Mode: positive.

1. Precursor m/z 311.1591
110.071	4
116.071	2	C5H10NO2+ (loss of C10H13NO3)
120.081	1
125.107	1
129.102	3	C6H13N2O+ (loss of C9H10O4)
131.082	3	C5H11N2O2+ (loss of C10H12O3)
136.076	1
152.082	10
153.102	1
156.027	1
169.134	2
180.077	11
181.097	3	C9H13N2O2+ (loss of C6H10O3)
195.113	1
197.128	1
198.088	1
199.108	3	C9H15N2O3+ (loss of C6H8O2)
215.139	1
221.129	1
226.156	1
238.144	1
247.144	3	C14H19N2O2+ (loss of CH2O2 + H2O)
265.155	12	C14H21N2O3+ (loss of CH2O2)
293.150	44	C15H21N2O4+ (loss of H2O)
294.154	4
311.160	100	C15H23N2O5+ (precursor)
Ion formula probably C15H23N2O5+. Retention time: 1.7 min.

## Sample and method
Organism: Mitsuaria sp. BK037
Acquired on: Q Exactive
Material: culture supernatant
Medium: R2A
Method: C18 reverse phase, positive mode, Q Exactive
Extract: methanol-water (1:1)
Strain: Mitsuaria sp. BK037
Data set: Populus trees 153 microbial isolates
